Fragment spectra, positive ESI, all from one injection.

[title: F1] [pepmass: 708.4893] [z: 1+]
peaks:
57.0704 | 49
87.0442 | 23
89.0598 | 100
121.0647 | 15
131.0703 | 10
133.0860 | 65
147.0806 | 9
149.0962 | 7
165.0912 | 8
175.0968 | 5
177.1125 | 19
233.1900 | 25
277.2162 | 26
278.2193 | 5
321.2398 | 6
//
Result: [M+NH4]+ of C36H66O12, probably Octoxynol-11, CC(C)(C)CC(C)(C)c1ccc(OCCOCCOCCOCCOCCOCCOCCOCCOCCOCCOCCO)cc1. Likely class: Benzene and substituted derivatives. Estimated probability 0.75. Eluted at 5.2 min.
Possible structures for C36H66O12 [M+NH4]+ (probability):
- Octoxynol-11, CC(C)(C)CC(C)(C)c1ccc(OCCOCCOCCOCCOCCOCCOCCOCCOCCOCCOCCO)cc1 (0.75)
- CCCCCCCCc1ccc(OCCOCCOCCOCCOCCOCCOCCOCCOCCOCCOCCO)cc1 (0.03)
- not listed (0.22)
Assigned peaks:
- 57.0704 C4H9+ (piece *C(C)(C)C)
- 87.0442 C4H7O2+
- 89.0598 C4H9O2+ (piece *CCOCCO)
- 121.0647 C8H9O+
- 131.0703 C6H11O3+
- 133.0860 C6H13O3+ (piece *CCOCCOCCO)
- 147.0806 C10H11O+
- 149.0962 C10H13O+
- 165.0912 C10H13O2+
- 175.0968 C8H15O4+
- 177.1125 C8H17O4+ (piece *CCOCCOCCOCCO)
- 233.1900 C16H25O+ (piece *CCOc1ccc(C(C)(C)CC(C)(C)C)cc1)
- 277.2162 C18H29O2+ (piece *CCOCCOc1ccc(C(C)(C)CC(C)(C)C)cc1)

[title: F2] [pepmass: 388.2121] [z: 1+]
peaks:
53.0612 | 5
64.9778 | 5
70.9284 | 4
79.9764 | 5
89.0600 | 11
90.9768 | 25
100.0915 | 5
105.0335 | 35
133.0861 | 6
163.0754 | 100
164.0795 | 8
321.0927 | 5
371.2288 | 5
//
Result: Formula candidates: C22H30NO5+ (48% of fragment height). Small ions: 89.0600 C4H9O2+. Eluted at 5.3 min.

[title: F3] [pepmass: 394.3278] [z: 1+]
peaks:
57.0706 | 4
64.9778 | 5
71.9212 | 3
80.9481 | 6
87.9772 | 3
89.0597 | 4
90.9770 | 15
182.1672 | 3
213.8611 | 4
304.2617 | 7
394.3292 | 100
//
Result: Tentative composition C22H45NNaO3+. This ion alone may not settle the call. Eluted at 5.3 min.

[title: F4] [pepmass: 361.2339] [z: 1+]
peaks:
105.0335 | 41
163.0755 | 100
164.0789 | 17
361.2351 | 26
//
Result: Tentative composition C20H34NaO4+. Estimated probability 0.73. Eluted at 5.3 min.
Assigned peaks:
- 105.0335 C7H5O+
- 163.0755 C10H11O2+
- 361.2351 precursor

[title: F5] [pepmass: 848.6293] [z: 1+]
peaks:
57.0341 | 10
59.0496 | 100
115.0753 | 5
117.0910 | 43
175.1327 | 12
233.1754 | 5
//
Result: [M+NH4]+ of C42H86O15, probably CC(O)COC(C)COC(C)COC(C)COC(C)COC(C)COC(C)COC(C)COC(C)COC(C)COC(C)COC(C)COC(C)COC(C)CO. Likely class: Organooxygen compounds. Estimated probability 0.80. Eluted at 5.3 min.
Possible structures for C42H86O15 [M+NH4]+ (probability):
- CC(O)COC(C)COC(C)COC(C)COC(C)COC(C)COC(C)COC(C)COC(C)COC(C)COC(C)COC(C)COC(C)COC(C)CO (0.80)
- not listed (0.20)
Assigned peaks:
- 57.0341 C3H5O+
- 59.0496 C3H7O+
- 115.0753 C6H11O2+
- 117.0910 C6H13O2+
- 175.1327 C9H19O3+
- 233.1754 C12H25O4+

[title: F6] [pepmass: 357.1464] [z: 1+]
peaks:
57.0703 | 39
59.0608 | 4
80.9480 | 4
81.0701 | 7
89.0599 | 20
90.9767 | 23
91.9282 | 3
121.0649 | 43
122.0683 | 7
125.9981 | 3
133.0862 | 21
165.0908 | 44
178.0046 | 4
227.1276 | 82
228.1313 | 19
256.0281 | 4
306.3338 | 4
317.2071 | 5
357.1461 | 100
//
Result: Small ions: 89.0599 C4H9O2+, 81.0701 C6H9+, 57.0703 C4H9+. Eluted at 5.3 min.

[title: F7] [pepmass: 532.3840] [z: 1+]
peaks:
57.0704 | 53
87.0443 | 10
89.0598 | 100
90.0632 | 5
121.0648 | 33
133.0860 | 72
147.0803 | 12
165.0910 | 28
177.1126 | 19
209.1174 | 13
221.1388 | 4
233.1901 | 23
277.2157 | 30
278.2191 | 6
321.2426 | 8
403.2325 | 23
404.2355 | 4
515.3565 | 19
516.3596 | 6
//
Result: [M+NH4]+ of C28H50O8, probably CC(C)(C)CC(C)(C)c1ccc(OCCOCCOCCOCCOCCOCCOCCO)cc1. Likely class: Benzene and substituted derivatives. Estimated probability 0.77. Eluted at 5.3 min.
Possible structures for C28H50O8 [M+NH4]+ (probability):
- CC(C)(C)CC(C)(C)c1ccc(OCCOCCOCCOCCOCCOCCOCCO)cc1 (0.77)
- not listed (0.23)
Assigned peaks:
- 57.0704 C4H9+ (piece *C(C)(C)C)
- 87.0443 C4H7O2+
- 121.0648 C8H9O+
- 147.0803 C10H11O+
- 165.0910 C10H13O2+
- 209.1174 C12H17O3+
- 233.1901 C16H25O+ (piece *CCOc1ccc(C(C)(C)CC(C)(C)C)cc1)
- 277.2157 C18H29O2+ (piece *CCOCCOc1ccc(C(C)(C)CC(C)(C)C)cc1)
- 403.2325 C20H35O8+ (piece *c1ccc(OCCOCCOCCOCCOCCOCCOCCO)cc1)
- 515.3565 C28H51O8+ (NH3 lost)

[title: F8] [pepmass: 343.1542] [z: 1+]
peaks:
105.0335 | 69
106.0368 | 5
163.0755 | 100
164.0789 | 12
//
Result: Tentatively Di(propylene glycol) dibenzoate, CC(COCC(C)OC(=O)c1ccccc1)OC(=O)c1ccccc1 (C20H22O5, [M+H]+). Likely class: Benzene and substituted derivatives. Estimated probability 0.61. Eluted at 5.3 min.
Possible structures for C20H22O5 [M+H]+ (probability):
- Di(propylene glycol) dibenzoate, CC(COCC(C)OC(=O)c1ccccc1)OC(=O)c1ccccc1 (0.61)
- 2-(2-benzoyloxypropoxy)propyl benzoate, CC(COC(=O)c1ccccc1)OCC(C)OC(=O)c1ccccc1 (0.11)
- 3-(3-benzoyloxypropoxy)propyl benzoate, O=C(OCCCOCCCOC(=O)c1ccccc1)c1ccccc1 (0.10)
- 2-(1-benzoyloxypropan-2-yloxy)propyl benzoate, CC(COC(=O)c1ccccc1)OC(C)COC(=O)c1ccccc1 (0.09)
- not listed (0.09)
Assigned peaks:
- 105.0335 C7H5O+
- 163.0755 C10H11O2+

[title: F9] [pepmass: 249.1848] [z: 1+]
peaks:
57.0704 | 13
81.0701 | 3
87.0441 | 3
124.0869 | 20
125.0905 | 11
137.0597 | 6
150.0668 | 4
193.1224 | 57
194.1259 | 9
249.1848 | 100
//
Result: [M+H]+ of C16H24O2, probably 3',5'-Bis(tert-butyl)-4'-hydroxyacetophenone, CC(=O)c1cc(C(C)(C)C)c(O)c(C(C)(C)C)c1. Estimated probability 0.71. Eluted at 5.2 min.
Possible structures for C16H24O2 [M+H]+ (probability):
- 3',5'-Bis(tert-butyl)-4'-hydroxyacetophenone, CC(=O)c1cc(C(C)(C)C)c(O)c(C(C)(C)C)c1 (0.71)
- methyl 3,5-ditert-butylbenzoate, COC(=O)c1cc(C(C)(C)C)cc(C(C)(C)C)c1 (0.06)
- 3,5-ditert-butyl-2-methoxybenzaldehyde, COc1c(C=O)cc(C(C)(C)C)cc1C(C)(C)C (0.04)
- not listed (0.19)
Assigned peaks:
- 57.0704 C4H9+ (piece *C(C)(C)C)
- 81.0701 C6H9+
- 87.0441 C4H7O2+
- 137.0597 C8H9O2+
- 193.1224 C12H17O2+ (piece *c1cc(C(C)=O)cc(C(C)(C)C)c1O)
- 249.1848 precursor

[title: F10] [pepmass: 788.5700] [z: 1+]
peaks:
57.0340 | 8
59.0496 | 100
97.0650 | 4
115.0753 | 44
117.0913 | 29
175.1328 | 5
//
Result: Tentative composition C39H82NO14+. Estimated probability 0.66. Eluted at 5.2 min.
Assigned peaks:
- 57.0340 C3H5O+
- 59.0496 C3H7O+
- 97.0650 C6H9O+
- 115.0753 C6H11O2+
- 117.0913 C6H13O2+
- 175.1328 C9H19O3+

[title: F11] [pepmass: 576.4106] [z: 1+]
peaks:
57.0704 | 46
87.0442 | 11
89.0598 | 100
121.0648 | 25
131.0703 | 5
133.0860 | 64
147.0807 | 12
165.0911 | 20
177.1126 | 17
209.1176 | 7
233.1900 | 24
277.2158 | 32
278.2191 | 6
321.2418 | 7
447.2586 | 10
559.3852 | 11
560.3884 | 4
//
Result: Tentatively Anapoe-X-114, CC(C)(C)CC(C)(C)c1ccc(OCCOCCOCCOCCOCCOCCOCCOCCO)cc1 (C30H54O9, [M+NH4]+). Estimated probability 0.54. Eluted at 5.3 min.
Possible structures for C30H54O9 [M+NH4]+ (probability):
- Anapoe-X-114, CC(C)(C)CC(C)(C)c1ccc(OCCOCCOCCOCCOCCOCCOCCOCCO)cc1 (0.54)
- CCCCCCCCc1ccc(OCCOCCOCCOCCOCCOCCOCCOCCO)cc1 (0.11)
- not listed (0.35)
Assigned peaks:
- 57.0704 C4H9+
- 87.0442 C4H7O2+
- 89.0598 C4H9O2+
- 121.0648 C8H9O+
- 131.0703 C6H11O3+
- 133.0860 C6H13O3+
- 147.0807 C10H11O+
- 165.0911 C10H13O2+
- 177.1126 C8H17O4+
- 209.1176 C12H17O3+
- 233.1900 C16H25O+
- 277.2158 C18H29O2+
- 447.2586 C22H39O9+
- 559.3852 C30H55O9+ (NH3 lost)

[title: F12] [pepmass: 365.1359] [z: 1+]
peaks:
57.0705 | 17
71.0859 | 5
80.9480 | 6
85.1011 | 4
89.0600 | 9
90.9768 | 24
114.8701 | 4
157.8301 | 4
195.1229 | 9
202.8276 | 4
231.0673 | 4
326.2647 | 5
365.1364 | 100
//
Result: The ion is C20H22NaO5+. This ion alone may not settle the call. Eluted at 5.2 min.

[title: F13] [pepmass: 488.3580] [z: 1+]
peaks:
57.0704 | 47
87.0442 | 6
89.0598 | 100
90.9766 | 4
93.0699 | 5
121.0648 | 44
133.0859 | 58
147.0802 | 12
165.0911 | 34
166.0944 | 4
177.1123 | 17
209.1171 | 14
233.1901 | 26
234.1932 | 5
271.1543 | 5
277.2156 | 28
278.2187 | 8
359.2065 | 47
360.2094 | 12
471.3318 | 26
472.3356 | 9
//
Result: [M+NH4]+ of C26H46O7, probably CC(C)(C)CC(C)(C)c1ccc(OCCOCCOCCOCCOCCOCCO)cc1. Likely class: Benzene and substituted derivatives. Estimated probability 0.78. Eluted at 5.3 min.
Possible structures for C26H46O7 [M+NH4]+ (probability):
- CC(C)(C)CC(C)(C)c1ccc(OCCOCCOCCOCCOCCOCCO)cc1 (0.78)
- not listed (0.22)
Assigned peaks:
- 57.0704 C4H9+ (piece *C(C)(C)C)
- 87.0442 C4H7O2+
- 93.0699 C7H9+
- 121.0648 C8H9O+
- 147.0802 C10H11O+
- 165.0911 C10H13O2+
- 209.1171 C12H17O3+
- 233.1901 C16H25O+ (piece *CCOc1ccc(C(C)(C)CC(C)(C)C)cc1)
- 271.1543 C14H23O5+
- 359.2065 C18H31O7+ (piece *c1ccc(OCCOCCOCCOCCOCCOCCO)cc1)
- 471.3318 C26H47O7+ (NH3 lost)

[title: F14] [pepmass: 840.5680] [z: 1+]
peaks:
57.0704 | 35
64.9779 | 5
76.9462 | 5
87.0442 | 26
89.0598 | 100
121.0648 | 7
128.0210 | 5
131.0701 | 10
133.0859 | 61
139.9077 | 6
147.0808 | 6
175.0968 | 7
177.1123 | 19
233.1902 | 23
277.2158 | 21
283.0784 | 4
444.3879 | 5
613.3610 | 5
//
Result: [M+NH4]+ of C42H78O15, probably Triton X-100.14, CC(C)(C)CC(C)(C)c1ccc(OCCOCCOCCOCCOCCOCCOCCOCCOCCOCCOCCOCCOCCOCCO)cc1. Likely class: Benzene and substituted derivatives. Estimated probability 0.76. Eluted at 5.2 min.
Possible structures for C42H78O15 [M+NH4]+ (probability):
- Triton X-100.14, CC(C)(C)CC(C)(C)c1ccc(OCCOCCOCCOCCOCCOCCOCCOCCOCCOCCOCCOCCOCCOCCO)cc1 (0.76)
- CCCCCCCCc1ccc(OCCOCCOCCOCCOCCOCCOCCOCCOCCOCCOCCOCCOCCOCCO)cc1 (0.03)
- not listed (0.21)
Assigned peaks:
- 57.0704 C4H9+ (piece *C(C)(C)C)
- 87.0442 C4H7O2+
- 89.0598 C4H9O2+ (piece *CCOCCO)
- 121.0648 C8H9O+
- 131.0701 C6H11O3+
- 133.0859 C6H13O3+ (piece *CCOCCOCCO)
- 147.0808 C10H11O+
- 175.0968 C8H15O4+
- 177.1123 C8H17O4+ (piece *CCOCCOCCOCCO)
- 233.1902 C16H25O+ (piece *CCOc1ccc(C(C)(C)CC(C)(C)C)cc1)
- 277.2158 C18H29O2+ (piece *CCOCCOc1ccc(C(C)(C)CC(C)(C)C)cc1)

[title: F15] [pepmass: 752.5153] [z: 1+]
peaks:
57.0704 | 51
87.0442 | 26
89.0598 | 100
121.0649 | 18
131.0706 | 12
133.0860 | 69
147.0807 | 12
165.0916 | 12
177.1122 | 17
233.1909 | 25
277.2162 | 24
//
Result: [M+NH4]+ of C38H70O13, probably CC(C)(C)CC(C)(C)c1ccc(OCCOCCOCCOCCOCCOCCOCCOCCOCCOCCOCCOCCO)cc1. Likely class: Benzene and substituted derivatives. Estimated probability 0.75. Eluted at 5.2 min.
Possible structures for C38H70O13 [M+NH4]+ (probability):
- CC(C)(C)CC(C)(C)c1ccc(OCCOCCOCCOCCOCCOCCOCCOCCOCCOCCOCCOCCO)cc1 (0.75)
- CCCCCCCCc1ccc(OCCOCCOCCOCCOCCOCCOCCOCCOCCOCCOCCOCCO)cc1 (0.04)
- not listed (0.21)
Assigned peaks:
- 57.0704 C4H9+ (piece *C(C)(C)C)
- 87.0442 C4H7O2+
- 89.0598 C4H9O2+ (piece *CCOCCO)
- 121.0649 C8H9O+
- 131.0706 C6H11O3+
- 133.0860 C6H13O3+ (piece *CCOCCOCCO)
- 147.0807 C10H11O+
- 165.0916 C10H13O2+
- 177.1122 C8H17O4+ (piece *CCOCCOCCOCCO)
- 233.1909 C16H25O+ (piece *CCOc1ccc(C(C)(C)CC(C)(C)C)cc1)
- 277.2162 C18H29O2+ (piece *CCOCCOc1ccc(C(C)(C)CC(C)(C)C)cc1)

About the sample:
Acquired on: Q Exactive
Study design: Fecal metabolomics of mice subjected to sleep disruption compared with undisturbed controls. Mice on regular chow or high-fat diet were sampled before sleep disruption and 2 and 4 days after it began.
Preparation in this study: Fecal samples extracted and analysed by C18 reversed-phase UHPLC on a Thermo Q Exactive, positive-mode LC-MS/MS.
Run type: standard
Material: standard mix
Dataset: ONR MouseStudy
Repository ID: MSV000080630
